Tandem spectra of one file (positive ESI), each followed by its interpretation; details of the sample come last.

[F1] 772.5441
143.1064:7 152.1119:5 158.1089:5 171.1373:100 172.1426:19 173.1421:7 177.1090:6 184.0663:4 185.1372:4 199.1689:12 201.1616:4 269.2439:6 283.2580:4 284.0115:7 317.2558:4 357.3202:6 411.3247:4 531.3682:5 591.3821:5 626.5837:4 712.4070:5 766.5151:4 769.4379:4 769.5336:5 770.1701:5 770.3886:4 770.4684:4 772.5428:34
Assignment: [M+NH4]+ of C38H74O14; a weak lead is CCCCCCCC(=O)OCCOCCOCCOCCOCCOCCOCCOCCOCCOCCOCCOC(=O)CCCCCCC or something close to it. A better scan would help confirm this. Retention 7.0 min.
Possible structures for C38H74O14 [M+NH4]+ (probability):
CCCCCCCC(=O)OCCOCCOCCOCCOCCOCCOCCOCCOCCOCCOCCOC(=O)CCCCCCC, p=23%
CCCCCCCCCC(=O)OCCOCCOCCOCCOCCOCCOCCOCCOCCOCCOCCOC(=O)CCCCC, p=19%
CCCCCCCC(=O)OCCOCCOCCOCCOCCOCCOCCOCCOCCOCCOCCOC(=O)C(CC)CCCC, p=11%
CCCCC(CC)C(=O)OCCOCCOCCOCCOCCOCCOCCOCCOCCOCCOCCOC(=O)C(CC)CCCC, p=4%
not listed, p=43%
Annotated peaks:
143.1064 C8H15O2+
171.1373 C10H19O2+
199.1689 C12H23O2+
772.5428 precursor

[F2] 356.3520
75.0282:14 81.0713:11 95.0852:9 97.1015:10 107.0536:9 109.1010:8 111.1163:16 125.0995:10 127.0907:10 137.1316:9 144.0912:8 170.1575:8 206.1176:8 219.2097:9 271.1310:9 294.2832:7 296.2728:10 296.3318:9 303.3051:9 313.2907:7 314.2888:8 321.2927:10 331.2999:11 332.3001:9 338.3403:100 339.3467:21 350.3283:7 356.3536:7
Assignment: Ion C22H46NO2+, likely [M+H]+ of C22H45NO2; structure open. Retention 7.1 min.
Annotated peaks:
95.0852 C7H11+
97.1015 C7H13+
109.1010 C8H13+
111.1163 C8H15+
137.1316 C10H17+
296.3318 C20H42N+ (loss of C2H4O2)
303.3051 C22H39+ (loss of 2 H2O + NH3)
338.3403 C22H44NO+ (loss of H2O)
356.3536 precursor

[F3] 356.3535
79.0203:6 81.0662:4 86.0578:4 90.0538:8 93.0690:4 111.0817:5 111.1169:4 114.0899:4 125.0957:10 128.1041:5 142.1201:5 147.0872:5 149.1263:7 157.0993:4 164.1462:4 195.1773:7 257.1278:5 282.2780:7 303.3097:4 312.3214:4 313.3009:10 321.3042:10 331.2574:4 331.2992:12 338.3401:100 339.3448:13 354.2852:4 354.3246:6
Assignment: Ion C22H46NO2+, likely [M+H]+ of C22H45NO2; structure open. Retention 7.1 min.
Annotated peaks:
90.0538 C3H8NO2+
93.0690 C7H9+
111.1169 C8H15+
125.0957 C8H13O+
282.2780 C18H36NO+ (loss of C4H10O)
338.3401 C22H44NO+ (loss of H2O)

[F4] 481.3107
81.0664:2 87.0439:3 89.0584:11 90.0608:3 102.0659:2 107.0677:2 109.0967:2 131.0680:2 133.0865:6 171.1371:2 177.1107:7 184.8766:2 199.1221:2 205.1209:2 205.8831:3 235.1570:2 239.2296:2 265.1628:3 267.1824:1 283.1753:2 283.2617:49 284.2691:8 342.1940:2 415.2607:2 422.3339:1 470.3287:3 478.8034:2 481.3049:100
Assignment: Fragments with one fitting formula: 133.0865 C6H13O3+, 87.0439 C4H7O2+. No formula scored well. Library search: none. Retention 7.3 min.

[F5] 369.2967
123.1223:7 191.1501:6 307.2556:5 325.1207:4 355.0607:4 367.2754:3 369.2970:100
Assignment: Best ion formula, uncertain: C20H42NaO4+. This ion alone may not settle the call. Retention 7.3 min.

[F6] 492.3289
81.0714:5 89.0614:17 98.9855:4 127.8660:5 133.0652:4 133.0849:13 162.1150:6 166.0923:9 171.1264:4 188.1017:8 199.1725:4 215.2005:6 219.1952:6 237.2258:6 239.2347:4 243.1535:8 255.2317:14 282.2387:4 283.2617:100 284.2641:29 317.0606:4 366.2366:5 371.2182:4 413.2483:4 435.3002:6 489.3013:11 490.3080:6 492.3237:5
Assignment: Best ion formula, uncertain: C28H46NO6+. A better scan would help confirm this. Retention 7.3 min.
Annotated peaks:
133.0652 C9H9O+
215.2005 C13H27O2+
219.1952 C12H27O3+
255.2317 C16H31O2+
283.2617 C18H35O2+

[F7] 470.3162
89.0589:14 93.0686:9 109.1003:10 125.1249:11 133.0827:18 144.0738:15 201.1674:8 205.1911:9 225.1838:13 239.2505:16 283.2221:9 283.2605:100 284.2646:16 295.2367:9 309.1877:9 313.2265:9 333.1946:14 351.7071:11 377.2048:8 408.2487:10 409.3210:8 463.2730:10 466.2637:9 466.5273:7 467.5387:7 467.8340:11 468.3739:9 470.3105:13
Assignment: Fragments with one fitting formula: 109.1003 C8H13+, 89.0589 C4H9O2+. No formula scored well. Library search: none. Retention 7.3 min.

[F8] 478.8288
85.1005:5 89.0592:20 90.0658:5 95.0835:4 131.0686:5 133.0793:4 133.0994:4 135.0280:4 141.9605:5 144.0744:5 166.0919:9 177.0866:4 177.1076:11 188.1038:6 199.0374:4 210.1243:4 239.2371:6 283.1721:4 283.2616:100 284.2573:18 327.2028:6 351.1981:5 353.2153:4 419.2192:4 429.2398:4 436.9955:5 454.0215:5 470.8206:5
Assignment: Fragments with one fitting formula: 89.0592 C4H9O2+, 85.1005 C6H13+. Commonly read as 89.0592 (polyethylene glycol unit), though other structures fit. No formula scored well. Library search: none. Retention 7.3 min.

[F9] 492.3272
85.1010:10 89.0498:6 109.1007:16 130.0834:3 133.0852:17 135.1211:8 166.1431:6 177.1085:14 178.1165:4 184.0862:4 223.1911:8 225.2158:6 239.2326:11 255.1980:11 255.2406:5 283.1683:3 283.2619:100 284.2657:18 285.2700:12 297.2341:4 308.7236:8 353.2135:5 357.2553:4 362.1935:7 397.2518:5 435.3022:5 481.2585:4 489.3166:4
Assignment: Fragments with one fitting formula: 109.1007 C8H13+, 85.1010 C6H13+. No formula scored well. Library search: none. Retention 7.3 min.

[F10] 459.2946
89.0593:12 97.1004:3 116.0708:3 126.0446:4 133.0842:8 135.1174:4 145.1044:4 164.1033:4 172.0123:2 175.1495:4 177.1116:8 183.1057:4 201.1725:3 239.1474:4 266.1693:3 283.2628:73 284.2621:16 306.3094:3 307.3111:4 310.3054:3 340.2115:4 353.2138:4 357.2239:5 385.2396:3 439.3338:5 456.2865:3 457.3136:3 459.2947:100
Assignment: Best ion formula, uncertain: C24H43O8+. A better scan would help confirm this. Retention 7.3 min.
Annotated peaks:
89.0593 C4H9O2+
97.1004 C7H13+
135.1174 C10H15+
177.1116 C8H17O4+
239.1474 C10H23O6+
283.2628 C18H35O2+ (loss of C6H8O6)
459.2947 precursor

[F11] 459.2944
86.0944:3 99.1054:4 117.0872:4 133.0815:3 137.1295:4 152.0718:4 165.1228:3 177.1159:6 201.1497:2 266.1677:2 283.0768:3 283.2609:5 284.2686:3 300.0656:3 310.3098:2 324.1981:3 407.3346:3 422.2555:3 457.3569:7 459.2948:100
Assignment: Best ion formula, uncertain: C24H43O8+. A better scan would help confirm this. Retention 7.4 min.

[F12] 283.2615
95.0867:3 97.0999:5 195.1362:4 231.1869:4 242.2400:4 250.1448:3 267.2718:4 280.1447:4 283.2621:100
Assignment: Best ion formula, uncertain: C18H35O2+. A better scan would help confirm this. Retention 7.5 min.

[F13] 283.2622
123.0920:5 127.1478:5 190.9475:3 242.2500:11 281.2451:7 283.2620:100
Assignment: Composition C18H35O2+; not identified further. A better scan would help confirm this. Retention 7.5 min.

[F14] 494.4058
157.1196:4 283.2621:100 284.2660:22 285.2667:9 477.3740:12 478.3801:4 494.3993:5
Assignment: Composition C26H56NO7+; not identified further. Some main peaks are unassigned, so the spectrum may be mixed. Retention 7.5 min.

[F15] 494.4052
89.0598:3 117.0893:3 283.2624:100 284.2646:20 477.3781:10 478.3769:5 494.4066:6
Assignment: Composition C26H56NO7+; not identified further. Some main peaks are unassigned, so the spectrum may be mixed. Retention 7.6 min.

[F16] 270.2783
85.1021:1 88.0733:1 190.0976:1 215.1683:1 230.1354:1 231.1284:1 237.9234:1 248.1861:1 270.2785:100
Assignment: Composition C17H36NO+; not identified further. A better scan would help confirm this. Retention 7.6 min.

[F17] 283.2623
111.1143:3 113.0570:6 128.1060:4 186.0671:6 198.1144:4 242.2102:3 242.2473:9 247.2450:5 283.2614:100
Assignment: Best ion formula, uncertain: C18H35O2+. A better scan would help confirm this. Retention 7.6 min.

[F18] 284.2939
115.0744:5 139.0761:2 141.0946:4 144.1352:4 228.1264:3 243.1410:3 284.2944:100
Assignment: Best ion formula, uncertain: C18H38NO+. Retention 7.6 min.

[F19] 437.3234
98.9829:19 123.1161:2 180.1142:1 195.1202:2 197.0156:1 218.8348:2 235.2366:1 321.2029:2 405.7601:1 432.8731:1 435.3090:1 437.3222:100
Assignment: Best ion formula, uncertain: C24H46NaO5+. This ion alone may not settle the call. Retention 7.7 min.

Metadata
Species: Homo sapiens
MS platform: maXis impact HD
Material: stool (fecal swab)
Method: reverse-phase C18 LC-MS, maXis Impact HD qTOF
Extract: 90% ethanol-water
Title: American Gut Phase 1 - Metabolomics
